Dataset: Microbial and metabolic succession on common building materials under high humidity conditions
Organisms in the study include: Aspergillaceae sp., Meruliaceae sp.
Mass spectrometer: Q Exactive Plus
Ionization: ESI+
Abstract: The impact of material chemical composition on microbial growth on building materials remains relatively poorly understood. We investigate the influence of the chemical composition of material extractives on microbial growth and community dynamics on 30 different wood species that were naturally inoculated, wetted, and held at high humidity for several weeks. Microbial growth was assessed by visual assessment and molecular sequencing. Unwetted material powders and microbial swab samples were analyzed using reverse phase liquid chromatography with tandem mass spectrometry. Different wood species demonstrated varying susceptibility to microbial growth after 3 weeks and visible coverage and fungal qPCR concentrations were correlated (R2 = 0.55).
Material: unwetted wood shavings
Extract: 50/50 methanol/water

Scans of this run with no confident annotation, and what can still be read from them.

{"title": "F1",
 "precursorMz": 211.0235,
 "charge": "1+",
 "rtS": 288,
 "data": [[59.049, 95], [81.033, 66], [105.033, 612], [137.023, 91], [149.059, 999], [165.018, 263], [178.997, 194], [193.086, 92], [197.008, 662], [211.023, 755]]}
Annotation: Assigned ions: 197.008 C8H5O6+, 165.018 C8H5O4+, 137.023 C7H5O3+, 105.033 C7H5O+, 81.033 C5H5O+. Ion formula C9H7O6+; adduct and structure open.
Ranked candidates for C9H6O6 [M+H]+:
Trimesic acid, O=C(O)c1cc(C(=O)O)cc(C(=O)O)c1 (32%)
something else (68%)

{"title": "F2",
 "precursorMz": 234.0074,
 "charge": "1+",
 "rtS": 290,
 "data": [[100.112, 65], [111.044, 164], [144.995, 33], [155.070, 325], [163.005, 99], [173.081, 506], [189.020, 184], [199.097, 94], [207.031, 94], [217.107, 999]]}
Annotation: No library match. Formula: undetermined. Small ions: 111.044 C6H7O2+.

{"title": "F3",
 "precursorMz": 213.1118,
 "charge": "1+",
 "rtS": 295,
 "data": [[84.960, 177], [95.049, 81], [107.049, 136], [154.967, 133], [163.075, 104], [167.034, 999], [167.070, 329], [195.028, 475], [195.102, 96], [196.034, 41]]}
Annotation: C11H17O4+; most likely C11H16O4 as [M+H]+. No structure assigned. Much of the strong signal is not assigned to this ion.

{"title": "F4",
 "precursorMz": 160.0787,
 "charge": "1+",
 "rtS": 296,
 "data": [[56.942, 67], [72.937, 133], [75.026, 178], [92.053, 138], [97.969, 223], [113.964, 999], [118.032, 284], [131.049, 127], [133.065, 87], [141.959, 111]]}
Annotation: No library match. Formula: undetermined. Neutral losses: C3H6 to 118.032.

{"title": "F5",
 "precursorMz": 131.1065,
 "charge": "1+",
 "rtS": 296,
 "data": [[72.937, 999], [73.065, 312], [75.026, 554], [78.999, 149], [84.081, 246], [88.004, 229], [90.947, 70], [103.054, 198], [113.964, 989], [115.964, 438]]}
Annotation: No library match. Formula: undetermined. Small ions: 84.081 C5H10N+, 73.065 C4H9O+.

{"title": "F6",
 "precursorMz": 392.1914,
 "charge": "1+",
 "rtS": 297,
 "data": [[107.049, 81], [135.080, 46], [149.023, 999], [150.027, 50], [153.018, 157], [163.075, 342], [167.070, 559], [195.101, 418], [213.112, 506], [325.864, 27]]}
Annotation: Tentatively Dihydrosyringin, COc1cc(CCCO)cc(OC)c1OC1OC(CO)C(O)C(O)C1O or a related isomer (C17H26O9, [M+NH4]+).
Ranked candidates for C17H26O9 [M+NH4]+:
Dihydrosyringin, COc1cc(CCCO)cc(OC)c1OC1OC(CO)C(O)C(O)C1O (60%)
something else (40%)

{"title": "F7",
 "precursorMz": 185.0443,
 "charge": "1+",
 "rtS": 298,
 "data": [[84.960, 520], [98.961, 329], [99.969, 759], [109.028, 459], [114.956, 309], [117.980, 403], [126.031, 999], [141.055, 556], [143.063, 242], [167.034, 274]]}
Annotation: C8H9O5+; most likely C8H8O5 as [M+H]+. No structure assigned. Much of the strong signal is not assigned to this ion.

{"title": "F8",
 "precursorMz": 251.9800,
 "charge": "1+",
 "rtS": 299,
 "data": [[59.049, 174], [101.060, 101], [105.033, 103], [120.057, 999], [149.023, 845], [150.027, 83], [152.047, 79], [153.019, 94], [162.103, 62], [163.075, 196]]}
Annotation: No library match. Formula: undetermined.

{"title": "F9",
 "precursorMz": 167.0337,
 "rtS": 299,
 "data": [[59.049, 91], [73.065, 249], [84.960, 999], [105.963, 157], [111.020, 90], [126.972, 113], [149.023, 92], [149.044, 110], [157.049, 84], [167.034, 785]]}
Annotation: Best ion formula, uncertain: C8H7O4+. May be an in-source fragment. Much of the strong signal is not assigned to this ion.

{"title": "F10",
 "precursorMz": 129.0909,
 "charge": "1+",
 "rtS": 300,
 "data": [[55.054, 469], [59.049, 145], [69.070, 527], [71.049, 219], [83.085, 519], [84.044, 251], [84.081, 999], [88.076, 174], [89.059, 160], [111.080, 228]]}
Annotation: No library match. Formula: undetermined. Neutral losses: H2O to 111.080, CH2O2 to 83.085, C2H4O2 to 69.070. Small ions: 111.080 C7H11O+, 88.076 C4H10NO+, 84.081 C5H10N+, 84.044 C4H6NO+, 83.085 C6H11+, 71.049 C4H7O+, 69.070 C5H9+, 55.054 C4H7+.

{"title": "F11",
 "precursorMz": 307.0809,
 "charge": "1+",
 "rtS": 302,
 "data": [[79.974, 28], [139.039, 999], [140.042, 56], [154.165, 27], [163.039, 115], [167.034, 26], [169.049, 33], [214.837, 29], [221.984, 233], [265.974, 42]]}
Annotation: Fragments: 163.039 C9H7O3+, 139.039 C7H7O3+. Likely Epigallocatechin, Oc1cc(O)c2c(c1)OC(c1cc(O)c(O)c(O)c1)C(O)C2 or a close isomer (C15H14O7, [M+H]+).
Ranked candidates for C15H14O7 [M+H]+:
Epigallocatechin, Oc1cc(O)c2c(c1)OC(c1cc(O)c(O)c(O)c1)C(O)C2 (42%)
something else (58%)

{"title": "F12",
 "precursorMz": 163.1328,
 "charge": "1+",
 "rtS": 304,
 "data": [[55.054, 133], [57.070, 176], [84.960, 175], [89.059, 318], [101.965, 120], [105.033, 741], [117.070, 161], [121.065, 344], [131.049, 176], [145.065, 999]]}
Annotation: C8H19O3+; most likely C8H18O3 as [M+H]+. No structure assigned. Much of the strong signal is not assigned to this ion.

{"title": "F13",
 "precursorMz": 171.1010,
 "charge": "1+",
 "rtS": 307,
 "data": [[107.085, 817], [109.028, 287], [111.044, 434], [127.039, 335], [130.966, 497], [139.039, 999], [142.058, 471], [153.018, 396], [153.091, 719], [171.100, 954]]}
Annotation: C9H15O3+; most likely C9H14O3 as [M+H]+. No structure assigned. This scan alone may not settle the call.

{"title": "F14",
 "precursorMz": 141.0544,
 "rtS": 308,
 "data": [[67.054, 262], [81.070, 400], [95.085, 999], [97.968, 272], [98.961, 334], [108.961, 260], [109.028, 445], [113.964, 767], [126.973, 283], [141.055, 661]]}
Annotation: Peaks explained: 109.028 C6H5O2+, 67.054 C5H7+. Best ion formula, uncertain: C7H9O3+. May be an in-source fragment. Much of the strong signal is not assigned to this ion.

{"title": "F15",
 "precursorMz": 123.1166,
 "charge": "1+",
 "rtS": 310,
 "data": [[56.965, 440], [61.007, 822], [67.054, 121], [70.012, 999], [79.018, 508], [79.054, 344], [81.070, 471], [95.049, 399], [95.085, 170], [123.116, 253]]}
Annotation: Best ion formula, uncertain: C9H15+. This spectrum alone may not be enough to confirm it.

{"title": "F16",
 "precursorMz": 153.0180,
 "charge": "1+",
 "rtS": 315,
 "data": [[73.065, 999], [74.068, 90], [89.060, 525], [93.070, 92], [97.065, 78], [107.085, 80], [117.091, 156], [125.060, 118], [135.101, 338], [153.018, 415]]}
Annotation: Best ion formula, uncertain: C7H5O4+. Much of the strong signal is not assigned to this ion.

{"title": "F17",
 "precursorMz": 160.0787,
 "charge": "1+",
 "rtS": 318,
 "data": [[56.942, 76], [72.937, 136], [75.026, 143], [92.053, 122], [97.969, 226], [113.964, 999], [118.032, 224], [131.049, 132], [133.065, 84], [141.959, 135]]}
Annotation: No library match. Formula: undetermined. Neutral losses: C3H6 to 118.032.

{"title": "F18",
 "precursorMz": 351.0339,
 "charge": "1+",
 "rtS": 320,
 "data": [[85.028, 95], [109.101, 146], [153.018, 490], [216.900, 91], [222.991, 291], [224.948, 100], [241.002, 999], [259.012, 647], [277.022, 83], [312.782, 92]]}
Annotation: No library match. Formula: undetermined. Small ions: 109.101 C8H13+, 85.028 C4H5O2+.

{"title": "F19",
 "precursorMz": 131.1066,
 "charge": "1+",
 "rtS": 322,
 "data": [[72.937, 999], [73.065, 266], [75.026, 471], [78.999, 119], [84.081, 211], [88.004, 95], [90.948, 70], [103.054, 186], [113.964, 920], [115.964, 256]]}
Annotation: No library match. Formula: undetermined. Small ions: 84.081 C5H10N+, 73.065 C4H9O+.

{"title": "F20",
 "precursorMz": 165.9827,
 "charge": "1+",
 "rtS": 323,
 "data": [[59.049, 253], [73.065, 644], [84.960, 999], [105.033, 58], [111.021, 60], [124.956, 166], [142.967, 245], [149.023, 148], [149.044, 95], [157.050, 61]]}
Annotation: Likely inorganic or metal-containing ion.

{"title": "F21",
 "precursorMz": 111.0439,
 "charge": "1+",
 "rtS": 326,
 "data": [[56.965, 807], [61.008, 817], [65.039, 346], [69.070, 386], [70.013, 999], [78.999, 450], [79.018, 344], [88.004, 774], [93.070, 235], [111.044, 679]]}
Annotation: Ion formula C6H7O2+; adduct and structure open. May be an in-source fragment. Much of the strong signal is not assigned to this ion.

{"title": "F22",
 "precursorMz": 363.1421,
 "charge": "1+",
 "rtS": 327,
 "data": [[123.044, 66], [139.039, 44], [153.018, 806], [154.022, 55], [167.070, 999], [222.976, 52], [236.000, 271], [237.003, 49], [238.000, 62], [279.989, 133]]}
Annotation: C19H23O7+; most likely C19H22O7 as [M+H]+. No structure assigned. This scan alone may not settle the call.

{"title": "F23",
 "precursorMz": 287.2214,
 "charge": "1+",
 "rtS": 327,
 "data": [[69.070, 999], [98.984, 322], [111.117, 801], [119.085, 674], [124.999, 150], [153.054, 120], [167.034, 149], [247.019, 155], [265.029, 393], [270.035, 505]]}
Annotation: Peaks explained: 119.085 C9H11+, 111.117 C8H15+, 69.070 C5H9+. [M+H]+ of C16H30O4, probably 2,2,4-Trimethyl-1,3-pentadienol diisobutyrate, CC(C)C(=O)OCC(C)(C)C(OC(=O)C(C)C)C(C)C. Likely class: Carboxylic acids and derivatives.
Ranked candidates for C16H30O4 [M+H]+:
2,2,4-Trimethyl-1,3-pentadienol diisobutyrate, CC(C)C(=O)OCC(C)(C)C(OC(=O)C(C)C)C(C)C (90%)
something else (10%)

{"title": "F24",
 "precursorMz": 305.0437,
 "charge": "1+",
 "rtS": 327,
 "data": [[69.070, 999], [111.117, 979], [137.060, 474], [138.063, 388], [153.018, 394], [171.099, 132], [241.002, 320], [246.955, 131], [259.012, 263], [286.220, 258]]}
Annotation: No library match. Formula: undetermined. Small ions: 69.070 C5H9+.

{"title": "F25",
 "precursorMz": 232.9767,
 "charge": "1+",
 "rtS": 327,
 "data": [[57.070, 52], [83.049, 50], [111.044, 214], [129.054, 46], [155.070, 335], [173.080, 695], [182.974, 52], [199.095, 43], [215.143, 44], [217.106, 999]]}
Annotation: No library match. Formula: undetermined.

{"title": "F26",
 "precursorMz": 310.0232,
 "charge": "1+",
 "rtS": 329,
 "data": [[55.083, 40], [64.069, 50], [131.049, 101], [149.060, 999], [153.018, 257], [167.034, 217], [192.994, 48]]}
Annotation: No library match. Formula candidates: C9H12NO9S+ (78% of fragment height).

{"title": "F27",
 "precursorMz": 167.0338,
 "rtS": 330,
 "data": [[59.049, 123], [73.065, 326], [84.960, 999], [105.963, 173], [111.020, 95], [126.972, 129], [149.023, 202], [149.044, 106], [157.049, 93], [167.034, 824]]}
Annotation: C8H7O4+; most likely C8H6O4 as [M+H]+. No structure assigned. Much of the strong signal is not assigned to this ion.

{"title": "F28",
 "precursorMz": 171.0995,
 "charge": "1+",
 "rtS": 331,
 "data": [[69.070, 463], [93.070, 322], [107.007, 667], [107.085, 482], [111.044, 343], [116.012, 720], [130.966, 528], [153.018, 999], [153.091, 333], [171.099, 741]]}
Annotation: Best ion formula, uncertain: C7H16NaO3+. This ion alone may not settle the call. Much of the strong signal is not assigned to this ion.

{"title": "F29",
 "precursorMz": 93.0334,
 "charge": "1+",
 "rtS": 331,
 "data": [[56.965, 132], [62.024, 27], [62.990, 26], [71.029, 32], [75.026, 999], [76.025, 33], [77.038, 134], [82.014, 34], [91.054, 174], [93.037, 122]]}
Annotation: Best ion formula, uncertain: C6H5O+. This ion alone may not settle the call.

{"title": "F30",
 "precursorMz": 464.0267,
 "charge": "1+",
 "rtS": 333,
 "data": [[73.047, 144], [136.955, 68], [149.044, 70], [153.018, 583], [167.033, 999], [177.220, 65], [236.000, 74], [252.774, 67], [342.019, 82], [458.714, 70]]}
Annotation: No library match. Formula candidates: C19H17Cl2NNaO7+ (60% of fragment height).

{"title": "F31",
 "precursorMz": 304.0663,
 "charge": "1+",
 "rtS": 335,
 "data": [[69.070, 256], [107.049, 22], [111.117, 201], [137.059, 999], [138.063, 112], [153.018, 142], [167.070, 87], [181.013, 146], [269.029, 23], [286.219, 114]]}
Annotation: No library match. Formula candidates: C11H14NO9+ (67% of fragment height). Top candidate: [M+H]+ of C11H13NO9. If C11H14NO9+: fragment formulas: 181.013 C8H5O5+, 137.059 C8H9O2+, 69.070 C5H9+.

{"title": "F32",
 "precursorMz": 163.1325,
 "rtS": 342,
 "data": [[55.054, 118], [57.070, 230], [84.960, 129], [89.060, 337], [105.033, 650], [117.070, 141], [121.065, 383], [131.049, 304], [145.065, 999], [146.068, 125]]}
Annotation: Main product ions: 89.060 C4H9O2+, 57.070 C4H9+, 55.054 C4H7+. C8H19O3+; most likely C8H18O3 as [M+H]+. No structure assigned. Much of the strong signal is not assigned to this ion.

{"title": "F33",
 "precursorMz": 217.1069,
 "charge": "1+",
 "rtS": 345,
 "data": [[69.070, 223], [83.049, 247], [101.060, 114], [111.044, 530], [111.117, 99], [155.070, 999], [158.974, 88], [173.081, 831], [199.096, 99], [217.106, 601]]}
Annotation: Assigned ions: 173.081 C8H13O4+, 155.070 C8H11O3+. [M+H]+ of C10H16O5; best candidate, uncertain: Lactone G (AA-DEG), O=C1CCCCC(=O)OCCOCCO1.
Ranked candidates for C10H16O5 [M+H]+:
Lactone G (AA-DEG), O=C1CCCCC(=O)OCCOCCO1 (61%)
something else (39%)

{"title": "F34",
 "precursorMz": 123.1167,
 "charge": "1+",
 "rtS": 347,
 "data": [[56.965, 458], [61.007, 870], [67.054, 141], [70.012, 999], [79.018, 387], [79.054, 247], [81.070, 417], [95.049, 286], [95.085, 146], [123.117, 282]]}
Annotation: Best ion formula, uncertain: C9H15+. This spectrum alone may not be enough to confirm it.
